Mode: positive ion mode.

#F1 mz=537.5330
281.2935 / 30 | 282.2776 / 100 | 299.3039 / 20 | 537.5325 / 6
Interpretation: [M+H]+ of C34H68N2O2; probably N-[2-(hexadecanoylamino)ethyl]hexadecanamide, CCCCCCCCCCCCCCCC(=O)NCCNC(=O)CCCCCCCCCCCCCCC or a near isomer. Likely class: Fatty Acyls. Retention 11.6 min.
Ranked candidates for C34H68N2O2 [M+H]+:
  N-[2-(hexadecanoylamino)ethyl]hexadecanamide, CCCCCCCCCCCCCCCC(=O)NCCNC(=O)CCCCCCCCCCCCCCC: 0.73
  2-hexyl-N-[2-(2-hexyldecanoylamino)ethyl]decanamide, CCCCCCCCC(CCCCCC)C(=O)NCCNC(=O)C(CCCCCC)CCCCCCCC: 0.04
  none of these: 0.23
Assigned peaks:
  537.5325 precursor
  299.3039 C18H39N2O+
  282.2776 C18H36NO+
  281.2935 C18H37N2+

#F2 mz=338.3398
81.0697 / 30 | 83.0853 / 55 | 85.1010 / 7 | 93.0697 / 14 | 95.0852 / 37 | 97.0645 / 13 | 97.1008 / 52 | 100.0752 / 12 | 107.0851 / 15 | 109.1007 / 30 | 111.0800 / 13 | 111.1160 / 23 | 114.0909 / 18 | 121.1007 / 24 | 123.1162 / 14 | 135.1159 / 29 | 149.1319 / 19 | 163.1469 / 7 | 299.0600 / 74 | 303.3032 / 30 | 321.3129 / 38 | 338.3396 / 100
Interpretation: Ion formula C22H44NO+; adduct and structure open. Retention 11.5 min.
Assigned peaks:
  338.3396 precursor
  321.3129 C22H41O+ loss of NH3
  303.3032 C22H39+ loss of H2O + NH3
  163.1469 C12H19+ loss of C10H25NO
  149.1319 C11H17+ loss of C11H27NO
  135.1159 C10H15+
  123.1162 C9H15+
  121.1007 C9H13+
  114.0909 C6H12NO+
  111.1160 C8H15+
  111.0800 C7H11O+
  109.1007 C8H13+
  107.0851 C8H11+
  100.0752 C5H10NO+
  97.1008 C7H13+
  97.0645 C6H9O+
  95.0852 C7H11+
  93.0697 C7H9+
  85.1010 C6H13+
  83.0853 C6H11+
  81.0697 C6H9+

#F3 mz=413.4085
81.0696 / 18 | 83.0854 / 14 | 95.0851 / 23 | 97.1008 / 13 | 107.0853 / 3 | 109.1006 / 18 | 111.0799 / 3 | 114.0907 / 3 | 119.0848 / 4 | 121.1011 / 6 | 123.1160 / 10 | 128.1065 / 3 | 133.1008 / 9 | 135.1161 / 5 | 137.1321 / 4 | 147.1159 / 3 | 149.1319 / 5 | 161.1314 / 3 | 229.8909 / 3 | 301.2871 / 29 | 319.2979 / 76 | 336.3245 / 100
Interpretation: Fragments with one fitting formula: 135.1161 C10H15+, 133.1008 C10H13+, 123.1160 C9H15+, 121.1011 C9H13+, 109.1006 C8H13+, 97.1008 C7H13+, 95.0851 C7H11+, 83.0854 C6H11+, 81.0696 C6H9+. Tentative formulas, best first: C25H53N2O2+ (score 0.24, explains 80%). Retention 11.8 min.

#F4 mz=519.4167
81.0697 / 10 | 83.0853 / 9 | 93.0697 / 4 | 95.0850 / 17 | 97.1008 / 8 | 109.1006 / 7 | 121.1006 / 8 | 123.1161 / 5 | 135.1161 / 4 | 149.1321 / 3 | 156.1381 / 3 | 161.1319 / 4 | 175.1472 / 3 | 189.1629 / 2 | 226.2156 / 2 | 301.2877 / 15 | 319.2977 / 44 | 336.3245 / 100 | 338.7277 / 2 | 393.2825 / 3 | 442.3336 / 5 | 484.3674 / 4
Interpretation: Tentative composition C28H59N2O4S+. Retention 11.4 min.
Assigned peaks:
  442.3336 C25H48NO3S+ loss of C3H11NO
  336.3245 C22H42NO+ loss of C6H17NO3S
  161.1319 C12H17+
  135.1161 C10H15+
  123.1161 C9H15+
  121.1006 C9H13+
  109.1006 C8H13+
  97.1008 C7H13+
  95.0850 C7H11+
  83.0853 C6H11+
  81.0697 C6H9+

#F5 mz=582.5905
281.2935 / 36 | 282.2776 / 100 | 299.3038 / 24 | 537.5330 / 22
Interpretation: Tentatively N-[2-(hexadecanoylamino)ethyl]octadecanamide, CCCCCCCCCCCCCCCCCC(=O)NCCNC(=O)CCCCCCCCCCCCCCC or a related isomer (C36H72N2O2, [M+NH4]+). Retention 11.6 min.
Ranked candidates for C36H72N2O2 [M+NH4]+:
  N-[2-(hexadecanoylamino)ethyl]octadecanamide, CCCCCCCCCCCCCCCCCC(=O)NCCNC(=O)CCCCCCCCCCCCCCC: 0.65
  none of these: 0.35
Assigned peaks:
  537.5330 C34H69N2O2+ loss of C2H7N
  299.3038 C18H39N2O+
  282.2776 C18H36NO+
  281.2935 C18H37N2+

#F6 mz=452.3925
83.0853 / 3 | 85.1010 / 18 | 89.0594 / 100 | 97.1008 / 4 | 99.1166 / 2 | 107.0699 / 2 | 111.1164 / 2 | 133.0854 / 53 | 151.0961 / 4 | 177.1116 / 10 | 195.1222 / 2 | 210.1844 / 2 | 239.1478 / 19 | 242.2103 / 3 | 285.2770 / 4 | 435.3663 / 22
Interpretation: [M+NH4]+ of C24H50O6; probably CCCCCCCCCCCCCCOCCOCCOCCOCCOCCO or a near isomer. Likely class: Organooxygen compounds. Retention 11.3 min.
Ranked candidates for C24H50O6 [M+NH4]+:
  CCCCCCCCCCCCCCOCCOCCOCCOCCOCCO: 0.73
  none of these: 0.27
Assigned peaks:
  435.3663 C24H51O6+ loss of NH3
  239.1478 C10H23O6+
  97.1008 C7H13+
  85.1010 C6H13+

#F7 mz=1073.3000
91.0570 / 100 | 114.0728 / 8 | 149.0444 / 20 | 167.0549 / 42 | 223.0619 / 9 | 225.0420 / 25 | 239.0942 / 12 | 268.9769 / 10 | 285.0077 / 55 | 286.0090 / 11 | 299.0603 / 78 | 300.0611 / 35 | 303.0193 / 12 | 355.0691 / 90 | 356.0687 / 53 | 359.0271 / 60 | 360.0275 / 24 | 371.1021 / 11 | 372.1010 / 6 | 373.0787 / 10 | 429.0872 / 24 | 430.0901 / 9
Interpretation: Reads as siloxane background ion. Retention 11.4 min.

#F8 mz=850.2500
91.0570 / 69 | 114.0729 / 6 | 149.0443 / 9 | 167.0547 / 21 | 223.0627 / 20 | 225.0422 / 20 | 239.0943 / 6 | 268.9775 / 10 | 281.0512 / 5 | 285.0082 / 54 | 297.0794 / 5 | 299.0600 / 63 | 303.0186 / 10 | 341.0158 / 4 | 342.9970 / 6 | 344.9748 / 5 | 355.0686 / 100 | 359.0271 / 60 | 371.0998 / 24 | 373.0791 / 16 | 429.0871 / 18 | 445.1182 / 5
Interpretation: Reads as siloxane background ion. Retention 11.6 min.

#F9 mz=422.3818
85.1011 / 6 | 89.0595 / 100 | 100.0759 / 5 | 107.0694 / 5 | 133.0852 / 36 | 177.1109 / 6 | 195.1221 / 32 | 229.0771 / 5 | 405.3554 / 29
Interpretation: Tentatively 2-[2-[2-(2-pentadecoxyethoxy)ethoxy]ethoxy]ethanol, CCCCCCCCCCCCCCCOCCOCCOCCOCCO or a related isomer (C23H48O5, [M+NH4]+). Likely class: Organooxygen compounds. Retention 11.6 min.
Ranked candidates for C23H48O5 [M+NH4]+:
  2-[2-[2-(2-pentadecoxyethoxy)ethoxy]ethoxy]ethanol, CCCCCCCCCCCCCCCOCCOCCOCCOCCO: 0.70
  none of these: 0.30
Assigned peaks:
  405.3554 C23H49O5+ loss of NH3
  195.1221 C8H19O5+
  107.0694 C4H11O3+
  85.1011 C6H13+

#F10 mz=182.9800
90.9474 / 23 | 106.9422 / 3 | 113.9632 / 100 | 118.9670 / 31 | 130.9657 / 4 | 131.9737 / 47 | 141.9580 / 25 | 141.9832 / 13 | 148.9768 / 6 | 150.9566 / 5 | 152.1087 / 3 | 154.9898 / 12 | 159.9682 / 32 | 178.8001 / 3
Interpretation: Reads as inorganic or metal-containing ion. Retention 11.6 min.

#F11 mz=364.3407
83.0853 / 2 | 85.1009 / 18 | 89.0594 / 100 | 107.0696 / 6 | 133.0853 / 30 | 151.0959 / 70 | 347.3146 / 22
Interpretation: Tentatively 2-[2-(2-tetradecoxyethoxy)ethoxy]ethanol, CCCCCCCCCCCCCCOCCOCCOCCO or a related isomer (C20H42O4, [M+NH4]+). Likely class: Organooxygen compounds. Retention 11.3 min.
Ranked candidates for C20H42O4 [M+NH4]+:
  2-[2-(2-tetradecoxyethoxy)ethoxy]ethanol, CCCCCCCCCCCCCCOCCOCCOCCO: 0.61
  none of these: 0.39
Assigned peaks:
  347.3146 C20H43O4+ loss of NH3
  151.0959 C6H15O4+
  107.0696 C4H11O3+
  85.1009 C6H13+

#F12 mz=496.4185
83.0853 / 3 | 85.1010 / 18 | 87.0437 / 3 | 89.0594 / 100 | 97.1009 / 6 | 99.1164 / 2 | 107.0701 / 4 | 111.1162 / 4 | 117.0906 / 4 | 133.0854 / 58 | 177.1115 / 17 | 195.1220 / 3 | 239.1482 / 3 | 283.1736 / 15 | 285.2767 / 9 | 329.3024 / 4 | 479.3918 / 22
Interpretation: Tentatively 3,6,9,12,15,18-Hexaoxadotriacontan-1-ol, CCCCCCCCCCCCCCOCCOCCOCCOCCOCCOCCO or a related isomer (C26H54O7, [M+NH4]+). Retention 11.3 min.
Ranked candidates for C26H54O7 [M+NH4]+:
  3,6,9,12,15,18-Hexaoxadotriacontan-1-ol, CCCCCCCCCCCCCCOCCOCCOCCOCCOCCOCCO: 0.59
  none of these: 0.41
Assigned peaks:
  479.3918 C26H55O7+ loss of NH3
  283.1736 C12H27O7+
  97.1009 C7H13+
  85.1010 C6H13+

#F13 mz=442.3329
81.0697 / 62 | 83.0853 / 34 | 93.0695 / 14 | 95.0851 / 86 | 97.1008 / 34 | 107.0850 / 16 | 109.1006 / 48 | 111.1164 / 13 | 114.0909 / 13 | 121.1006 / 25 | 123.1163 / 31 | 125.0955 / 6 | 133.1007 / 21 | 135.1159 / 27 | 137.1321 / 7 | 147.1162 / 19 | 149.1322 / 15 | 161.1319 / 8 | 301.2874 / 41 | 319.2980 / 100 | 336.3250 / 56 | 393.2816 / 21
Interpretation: Tentative composition C25H48NO3S+. A better scan would help confirm this. Retention 11.4 min.
Assigned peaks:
  393.2816 C24H41O2S+ loss of CH7NO
  336.3250 C22H42NO+ loss of C3H6O2S
  319.2980 C22H39O+ loss of C3H9NO2S
  301.2874 C22H37+ loss of C3H11NO3S
  161.1319 C12H17+
  149.1322 C11H17+
  147.1162 C11H15+
  137.1321 C10H17+
  135.1159 C10H15+
  133.1007 C10H13+
  125.0955 C8H13O+
  123.1163 C9H15+
  121.1006 C9H13+
  114.0909 C6H12NO+
  111.1164 C8H15+
  109.1006 C8H13+
  107.0850 C8H11+
  97.1008 C7H13+
  95.0851 C7H11+
  93.0695 C7H9+
  83.0853 C6H11+
  81.0697 C6H9+

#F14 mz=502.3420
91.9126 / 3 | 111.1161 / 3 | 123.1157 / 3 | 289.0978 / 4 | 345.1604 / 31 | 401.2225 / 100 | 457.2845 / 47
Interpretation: Losses from the precursor: C2H7N to 457.2845. Tentative formulas, best first: C30H49NO3P+ (score 0.26, explains 94%). Retention 11.5 min.

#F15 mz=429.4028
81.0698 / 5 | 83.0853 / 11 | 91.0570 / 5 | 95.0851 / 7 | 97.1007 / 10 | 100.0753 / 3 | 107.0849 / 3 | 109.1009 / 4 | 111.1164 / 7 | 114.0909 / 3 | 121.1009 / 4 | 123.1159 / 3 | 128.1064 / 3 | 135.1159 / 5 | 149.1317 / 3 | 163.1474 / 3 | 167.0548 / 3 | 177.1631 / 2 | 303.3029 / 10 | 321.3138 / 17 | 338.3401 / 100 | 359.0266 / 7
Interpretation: Tentative composition C25H53N2O3+. Retention 11.5 min.
Assigned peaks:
  338.3401 C22H44NO+ loss of C3H9NO2
  321.3138 C22H41O+ loss of C3H12N2O2
  303.3029 C22H39+ loss of C3H14N2O3
  135.1159 C10H15+
  111.1164 C8H15+
  109.1009 C8H13+
  97.1007 C7H13+
  95.0851 C7H11+
  83.0853 C6H11+
  81.0698 C6H9+

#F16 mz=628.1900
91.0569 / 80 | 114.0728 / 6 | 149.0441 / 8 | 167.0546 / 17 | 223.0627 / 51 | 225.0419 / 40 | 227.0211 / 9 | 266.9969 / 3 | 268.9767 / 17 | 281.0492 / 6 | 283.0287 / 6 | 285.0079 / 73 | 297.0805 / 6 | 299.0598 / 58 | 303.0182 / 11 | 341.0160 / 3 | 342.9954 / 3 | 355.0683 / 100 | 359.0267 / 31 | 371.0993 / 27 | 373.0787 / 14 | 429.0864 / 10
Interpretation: Reads as siloxane background ion. Retention 11.5 min.

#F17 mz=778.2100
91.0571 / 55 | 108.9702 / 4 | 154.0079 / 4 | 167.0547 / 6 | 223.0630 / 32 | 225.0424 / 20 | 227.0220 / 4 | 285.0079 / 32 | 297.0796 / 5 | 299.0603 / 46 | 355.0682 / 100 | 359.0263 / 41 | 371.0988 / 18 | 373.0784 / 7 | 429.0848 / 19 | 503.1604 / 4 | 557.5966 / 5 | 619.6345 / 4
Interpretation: Reads as siloxane background ion. Retention 11.6 min.

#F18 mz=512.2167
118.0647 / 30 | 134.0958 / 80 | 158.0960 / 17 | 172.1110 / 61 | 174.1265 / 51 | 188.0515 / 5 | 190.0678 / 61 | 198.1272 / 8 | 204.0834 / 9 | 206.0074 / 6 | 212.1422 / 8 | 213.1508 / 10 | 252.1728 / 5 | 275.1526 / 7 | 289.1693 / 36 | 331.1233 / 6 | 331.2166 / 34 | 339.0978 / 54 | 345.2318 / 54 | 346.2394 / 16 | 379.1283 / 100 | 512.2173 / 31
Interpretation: Tentative composition C31H34N3S2+. Retention 11.4 min.
Assigned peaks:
  512.2173 precursor
  379.1283 C22H23N2S2+ loss of C9H11N
  346.2394 C24H30N2+•
  345.2318 C24H29N2+ loss of C7H5NS2
  339.0978 C19H19N2S2+ loss of C12H15N
  289.1693 C20H21N2+
  275.1526 C19H19N2+
  252.1728 C18H22N+
  212.1422 C15H18N+
  206.0074 C10H8NS2+
  204.0834 C12H14NS+
  198.1272 C14H16N+
  190.0678 C11H12NS+
  188.0515 C11H10NS+
  174.1265 C12H16N+
  172.1110 C12H14N+
  158.0960 C11H12N+
  134.0958 C9H12N+
  118.0647 C8H8N+

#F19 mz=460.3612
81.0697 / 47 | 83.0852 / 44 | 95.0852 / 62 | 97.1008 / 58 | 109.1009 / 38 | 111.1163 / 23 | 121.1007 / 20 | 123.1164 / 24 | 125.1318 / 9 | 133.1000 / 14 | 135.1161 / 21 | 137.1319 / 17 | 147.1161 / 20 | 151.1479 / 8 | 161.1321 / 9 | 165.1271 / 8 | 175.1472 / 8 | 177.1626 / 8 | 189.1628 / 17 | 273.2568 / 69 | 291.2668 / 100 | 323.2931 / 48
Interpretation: Ion C25H50NO6+, likely [M+NH4]+ of C25H46O6; structure open. Likely class: Fatty Acyls. Retention 11.3 min.
Assigned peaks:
  323.2931 C21H39O2+ loss of C4H11NO4
  189.1628 C14H21+
  177.1626 C13H21+
  175.1472 C13H19+
  165.1271 C11H17O+
  161.1321 C12H17+
  151.1479 C11H19+
  147.1161 C11H15+
  137.1319 C10H17+
  135.1161 C10H15+
  133.1000 C10H13+
  125.1318 C9H17+
  123.1164 C9H15+
  121.1007 C9H13+
  111.1163 C8H15+
  109.1009 C8H13+
  97.1008 C7H13+
  95.0852 C7H11+
  83.0852 C6H11+
  81.0697 C6H9+

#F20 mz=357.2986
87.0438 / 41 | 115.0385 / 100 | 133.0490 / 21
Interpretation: Ion C21H41O4+, likely [M+H]+ of C21H40O4; structure open. Retention 11.7 min.
Ranked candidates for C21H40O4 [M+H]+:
  CCCC(CCC)COC(=O)CCCC(=O)OCC(CCC)CCC: 0.09
  bis(2-ethylhexyl) pentanedioate, CCCCC(CC)COC(=O)CCCC(=O)OCC(CC)CCCC: 0.04
  dioctan-2-yl pentanedioate, CCCCCCC(C)OC(=O)CCCC(=O)OC(C)CCCCCC: 0.03
  none of these: 0.84
Assigned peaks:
  133.0490 C5H9O4+
  115.0385 C5H7O3+
  87.0438 C4H7O2+

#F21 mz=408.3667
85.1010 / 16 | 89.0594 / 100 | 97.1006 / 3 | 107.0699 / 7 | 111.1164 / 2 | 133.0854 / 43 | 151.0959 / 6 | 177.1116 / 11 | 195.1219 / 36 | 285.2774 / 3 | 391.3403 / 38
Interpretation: Tentatively 2-[2-[2-(2-tetradecoxyethoxy)ethoxy]ethoxy]ethanol, CCCCCCCCCCCCCCOCCOCCOCCOCCO or a related isomer (C22H46O5, [M+NH4]+). Likely class: Organooxygen compounds. Retention 11.3 min.
Ranked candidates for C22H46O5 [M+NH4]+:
  2-[2-[2-(2-tetradecoxyethoxy)ethoxy]ethoxy]ethanol, CCCCCCCCCCCCCCOCCOCCOCCOCCO: 0.69
  none of these: 0.31
Assigned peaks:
  391.3403 C22H47O5+ loss of NH3
  195.1219 C8H19O5+
  151.0959 C6H15O4+
  107.0699 C4H11O3+
  85.1010 C6H13+

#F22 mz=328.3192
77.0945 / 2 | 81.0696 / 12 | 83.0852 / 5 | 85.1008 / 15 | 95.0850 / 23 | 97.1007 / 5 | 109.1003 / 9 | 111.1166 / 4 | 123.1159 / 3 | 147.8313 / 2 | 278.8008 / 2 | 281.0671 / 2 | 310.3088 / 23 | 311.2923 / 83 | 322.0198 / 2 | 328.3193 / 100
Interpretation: [M+H]+ of C20H41NO2; probably NAE 18:0, CCCCCCCCCCCCCCCCCC(=O)NCCO or a near isomer. Likely class: Organonitrogen compounds. Retention 11.5 min.
Ranked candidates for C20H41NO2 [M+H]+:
  NAE 18:0, CCCCCCCCCCCCCCCCCC(=O)NCCO: 0.82
  none of these: 0.18
Assigned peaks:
  328.3193 precursor
  311.2923 C20H39O2+ loss of NH3
  310.3088 C20H40NO+ loss of H2O
  123.1159 C9H15+
  111.1166 C8H15+
  109.1003 C8H13+
  97.1007 C7H13+
  95.0850 C7H11+
  85.1008 C6H13+
  83.0852 C6H11+
  81.0696 C6H9+

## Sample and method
Source given for the study: environmental samples
Mass spectrometer: Q Exactive
Study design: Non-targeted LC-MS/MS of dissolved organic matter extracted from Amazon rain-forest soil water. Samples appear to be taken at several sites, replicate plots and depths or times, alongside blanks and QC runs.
This injection: method: C18 reverse phase, positive mode, Q Exactive; extract: solid phase extraction (PPL), methanol; setting: Amazon rain-forest soil; material: soil dissolved organic matter
Dataset: Soil DOM
Repository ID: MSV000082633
